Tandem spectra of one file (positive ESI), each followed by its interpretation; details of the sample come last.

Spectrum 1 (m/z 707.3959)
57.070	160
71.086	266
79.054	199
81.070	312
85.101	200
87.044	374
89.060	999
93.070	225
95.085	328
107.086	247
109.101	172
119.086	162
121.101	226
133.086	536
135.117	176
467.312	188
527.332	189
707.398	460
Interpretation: Neutral losses: C6H12O6 to 527.332. Ranked ion formulas (unconfirmed): C31H64O15P+ (score 0.76, explains 100%); C36H60NaO12+ (score 0.18, explains 100%). The first would be C31H63O15P as [M+H]+. If C31H64O15P+: assigned ions: 527.332 C25H52O9P+, 467.312 C23H48O7P+, 135.117 C10H15+, 121.101 C9H13+, 119.086 C9H11+, 109.101 C8H13+, 107.086 C8H11+, 95.085 C7H11+, 93.070 C7H9+, 89.060 C4H9O2+, 87.044 C4H7O2+, 85.101 C6H13+, 81.070 C6H9+, 79.054 C6H7+, 71.086 C5H11+, 57.070 C4H9+. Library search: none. Observed at 450 s.

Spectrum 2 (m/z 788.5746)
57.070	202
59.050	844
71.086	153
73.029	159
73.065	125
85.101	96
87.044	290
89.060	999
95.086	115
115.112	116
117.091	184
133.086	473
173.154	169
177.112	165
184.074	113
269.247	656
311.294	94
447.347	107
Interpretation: Tentative composition C39H82NO14+. (p = 0.51). Observed at 452 s.
Peak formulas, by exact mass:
  57.070: C4H9+
  59.050: C3H7O+
  71.086: C5H11+
  73.029: C3H5O2+
  73.065: C4H9O+
  85.101: C6H13+
  87.044: C4H7O2+
  89.060: C4H9O2+
  95.086: C7H11+
  115.112: C7H15O+
  117.091: C6H13O2+
  173.154: C10H21O2+
  177.112: C8H17O4+
  184.074: C9H12O4+•
  269.247: C17H33O2+
  311.294: C20H39O2+
Possible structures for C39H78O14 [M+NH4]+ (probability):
  CCCCCCCCCCCCCCC(=O)OCCOCCOCCOCCOCCOCCOCCOCCOCCOCCOCCOCCO (0.47)
  none of these (0.53)

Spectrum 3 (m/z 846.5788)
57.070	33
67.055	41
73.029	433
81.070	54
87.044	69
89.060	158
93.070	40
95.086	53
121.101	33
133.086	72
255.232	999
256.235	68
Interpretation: Fragments with one fitting formula: 95.086 C7H11+, 89.060 C4H9O2+, 87.044 C4H7O2+, 81.070 C6H9+, 73.029 C3H5O2+. No formula scored well. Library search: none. Observed at 453 s.

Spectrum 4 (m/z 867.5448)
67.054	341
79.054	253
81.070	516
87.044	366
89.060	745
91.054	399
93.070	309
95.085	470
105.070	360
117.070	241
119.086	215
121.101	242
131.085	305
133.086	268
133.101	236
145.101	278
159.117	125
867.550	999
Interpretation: Fragments with one fitting formula: 159.117 C12H15+, 145.101 C11H13+, 131.085 C10H11+, 121.101 C9H13+, 119.086 C9H11+, 117.070 C9H9+, 105.070 C8H9+, 95.085 C7H11+, 93.070 C7H9+, 91.054 C7H7+, 89.060 C4H9O2+, 87.044 C4H7O2+, 81.070 C6H9+, 79.054 C6H7+, 67.054 C5H7+. No formula scored well. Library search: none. Observed at 468 s.

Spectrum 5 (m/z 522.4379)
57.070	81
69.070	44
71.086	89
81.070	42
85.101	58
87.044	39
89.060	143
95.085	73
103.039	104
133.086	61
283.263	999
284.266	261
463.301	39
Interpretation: Fragments with one fitting formula: 103.039 C4H7O3+, 95.085 C7H11+, 89.060 C4H9O2+, 85.101 C6H13+, 71.086 C5H11+, 57.070 C4H9+. Ranked ion formulas (unconfirmed): C28H60NO7+ (score 0.20, explains 84%). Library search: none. Observed at 481 s.

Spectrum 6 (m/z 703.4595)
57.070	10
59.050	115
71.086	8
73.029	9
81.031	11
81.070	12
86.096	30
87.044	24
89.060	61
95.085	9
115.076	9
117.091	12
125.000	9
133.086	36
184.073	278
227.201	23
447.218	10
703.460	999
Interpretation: Fragments with one fitting formula: 89.060 C4H9O2+, 87.044 C4H7O2+, 86.096 C5H12N+, 59.050 C3H7O+. No formula scored well. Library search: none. Observed at 496 s.

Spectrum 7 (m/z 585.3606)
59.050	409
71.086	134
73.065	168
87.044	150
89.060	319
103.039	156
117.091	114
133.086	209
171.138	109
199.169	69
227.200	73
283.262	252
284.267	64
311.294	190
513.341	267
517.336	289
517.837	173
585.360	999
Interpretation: Fragments with one fitting formula: 171.138 C10H19O2+, 117.091 C6H13O2+, 103.039 C4H7O3+, 89.060 C4H9O2+, 87.044 C4H7O2+, 73.065 C4H9O+, 71.086 C5H11+, 59.050 C3H7O+. Ranked ion formulas (unconfirmed): C31H53O10+ (score 0.10, explains 91%). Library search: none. Observed at 499 s.

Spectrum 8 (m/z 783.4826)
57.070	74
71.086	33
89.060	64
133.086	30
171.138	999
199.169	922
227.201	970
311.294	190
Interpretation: Fragments with one fitting formula: 171.138 C10H19O2+, 89.060 C4H9O2+, 57.070 C4H9+. No formula scored well. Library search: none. Observed at 506 s.

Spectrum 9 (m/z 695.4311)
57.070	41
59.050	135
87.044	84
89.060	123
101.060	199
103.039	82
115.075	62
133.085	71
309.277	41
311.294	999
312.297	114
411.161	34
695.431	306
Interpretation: Fragments with one fitting formula: 115.075 C6H11O2+, 103.039 C4H7O3+, 101.060 C5H9O2+, 89.060 C4H9O2+, 87.044 C4H7O2+, 59.050 C3H7O+. Ranked ion formulas (unconfirmed): C45H59O6+ (score 0.25, explains 90%); C36H64NaO11+ (score 0.10, explains 93%). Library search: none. Observed at 508 s.

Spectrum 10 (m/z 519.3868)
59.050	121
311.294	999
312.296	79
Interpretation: Tentative composition C28H55O8+. Another ion of the same compound would help confirm this. (p = 0.62). Observed at 511 s.
Peak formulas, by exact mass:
  59.050: C3H7O+
  311.294: C20H39O2+

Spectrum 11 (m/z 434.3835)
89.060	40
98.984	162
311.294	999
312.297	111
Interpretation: The ion is C24H52NO5+. Much of the strong signal is not assigned to this ion. Observed at 521 s.

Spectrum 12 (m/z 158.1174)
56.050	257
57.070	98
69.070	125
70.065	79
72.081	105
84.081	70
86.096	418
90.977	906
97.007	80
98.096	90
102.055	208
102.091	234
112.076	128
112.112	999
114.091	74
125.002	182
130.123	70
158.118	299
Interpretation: Ion C8H16NO2+, likely [M+H]+ of C8H15NO2; structure open. Class: Carboxylic acids and derivatives. (p = 0.89). Observed at 525 s.
Peak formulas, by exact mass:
  56.050: C3H6N+
  57.070: C4H9+
  69.070: C5H9+ (C3H7NO2 lost)
  70.065: C4H8N+ (C4H8O2 lost)
  72.081: C4H10N+ (C4H6O2 lost)
  84.081: C5H10N+ (C3H6O2 lost)
  86.096: C5H12N+ (C3H4O2 lost)
  98.096: C6H12N+ (C2H4O2 lost)
  102.055: C4H8NO2+ (C4H8 lost)
  102.091: C5H12NO+ (C3H4O lost)
  112.076: C6H10NO+ (C2H6O lost)
  112.112: C7H14N+ (CH2O2 lost)
  114.091: C6H12NO+ (C2H4O lost)
  130.123: C7H16NO+ (CO lost)
  158.118: C8H16NO2+ (precursor)
Possible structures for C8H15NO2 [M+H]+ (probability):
  2-(ethenylamino)-4-methylpentanoic acid, C=CNC(CC(C)C)C(=O)O (0.07)
  2-methyl-4-(2-methylpropyl)-1,3-oxazolidin-5-one, CC(C)CC1NC(C)OC1=O (0.07)
  none of these (0.86)

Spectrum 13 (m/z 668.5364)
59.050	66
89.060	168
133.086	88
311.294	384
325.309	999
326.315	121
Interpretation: Fragments with one fitting formula: 89.060 C4H9O2+, 59.050 C3H7O+. Ranked ion formulas (unconfirmed): C41H70N3O4+ (score 0.14, explains 87%). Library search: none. Observed at 530 s.

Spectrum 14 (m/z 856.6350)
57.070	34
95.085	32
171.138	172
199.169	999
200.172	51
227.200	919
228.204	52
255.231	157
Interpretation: [M+NH4]+ of C44H86O14; probably CCCCCCCCCCCC(=O)OCCOCCOCCOCCOCCOCCOCCOCCOCCOCCOCCOC(=O)CCCCCCCCC or a near isomer. (p = 0.77). Observed at 531 s.
Peak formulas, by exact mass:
  171.138: C10H19O2+
  199.169: C12H23O2+
  227.200: C14H27O2+
  255.231: C16H31O2+
Possible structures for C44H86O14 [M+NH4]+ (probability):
  CCCCCCCCCCCC(=O)OCCOCCOCCOCCOCCOCCOCCOCCOCCOCCOCCOC(=O)CCCCCCCCC (0.77)
  none of these (0.23)

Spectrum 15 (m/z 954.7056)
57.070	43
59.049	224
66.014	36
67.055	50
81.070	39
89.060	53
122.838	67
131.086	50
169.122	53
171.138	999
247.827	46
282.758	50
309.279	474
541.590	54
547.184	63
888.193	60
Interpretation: Ion C50H100NO15+, likely [M+NH4]+ of C50H96O15; structure open. (p = 0.79). Observed at 557 s.
Peak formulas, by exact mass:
  57.070: C4H9+
  59.049: C3H7O+
  67.055: C5H7+
  89.060: C4H9O2+
  131.086: C10H11+
  169.122: C10H17O2+
  171.138: C10H19O2+
  309.279: C20H37O2+
Possible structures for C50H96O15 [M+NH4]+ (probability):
  CCCCCCCCC=CCCCCCCCC(=O)OCCOCCOCCOCCOCCOCCOCCOCCOCCOCCOCCOCCOC(=O)CCCCCCC (in silico) (0.20)
  none of these (0.80)

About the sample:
Organism or sample type: Homo sapiens
Mass spectrometer: Q Exactive
Study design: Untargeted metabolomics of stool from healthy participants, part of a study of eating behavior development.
Extract: ethanol-water (9:1)
Clinical group: healthy
Method: C18 RP-UHPLC, Q Exactive, positive mode
Material: stool
Title: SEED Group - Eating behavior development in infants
